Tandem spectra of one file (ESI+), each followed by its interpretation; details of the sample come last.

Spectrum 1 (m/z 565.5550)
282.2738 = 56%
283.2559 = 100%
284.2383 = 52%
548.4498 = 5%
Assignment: Tentative composition C36H71N2O2+. The selected precursor is its M+2 isotope peak. Elutes at 25.6 min.

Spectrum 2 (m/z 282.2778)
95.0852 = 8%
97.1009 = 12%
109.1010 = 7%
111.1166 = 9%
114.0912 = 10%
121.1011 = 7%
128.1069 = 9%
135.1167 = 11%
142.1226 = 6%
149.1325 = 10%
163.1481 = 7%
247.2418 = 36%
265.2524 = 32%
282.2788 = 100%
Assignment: Tentatively the lipid FA 18:1 amide (C18H35NO, [M+H]+). Elutes at 25.7 min.
Annotated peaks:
95.0852 C7H11+
97.1009 C7H13+
109.1010 C8H13+
111.1166 C8H15+
114.0912 C6H12NO+
121.1011 C9H13+
128.1069 C7H14NO+
135.1167 C10H15+
142.1226 C8H16NO+
149.1325 C11H17+
247.2418 C18H31+ (H2O + NH3 lost)
265.2524 C18H33O+ (NH3 lost)
282.2788 precursor

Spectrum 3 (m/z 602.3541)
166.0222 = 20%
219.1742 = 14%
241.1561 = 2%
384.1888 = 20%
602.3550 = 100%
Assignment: [M+Na]+ of C34H49N3O5, probably Cn1c(=O)n(Cc2cc(C(C)(C)C)c(O)c(C(C)(C)C)c2)c(=O)n(Cc2cc(C(C)(C)C)c(O)c(C(C)(C)C)c2)c1=O. Elutes at 25.7 min.
Candidates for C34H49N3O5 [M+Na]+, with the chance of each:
77% Cn1c(=O)n(Cc2cc(C(C)(C)C)c(O)c(C(C)(C)C)c2)c(=O)n(Cc2cc(C(C)(C)C)c(O)c(C(C)(C)C)c2)c1=O
23% other
Annotated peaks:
166.0222 C4H5N3NaO3+
219.1742 C15H23O+ (*Cc1cc(C(C)(C)C)c(O)c(C(C)(C)C)c1)
241.1561 C15H22NaO+
384.1888 C19H27N3NaO4+
602.3550 precursor

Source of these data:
Species: Homo sapiens
MS platform: LTQ Orbitrap Velos
Preparation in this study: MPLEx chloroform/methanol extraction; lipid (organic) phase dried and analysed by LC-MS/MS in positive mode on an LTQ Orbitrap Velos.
Sample metadata: treatment: MERS-CoV delta4b mutant infection; material: Calu-3 2B4 cells; method: lipidomics, positive mode; time: 3 hours
Title: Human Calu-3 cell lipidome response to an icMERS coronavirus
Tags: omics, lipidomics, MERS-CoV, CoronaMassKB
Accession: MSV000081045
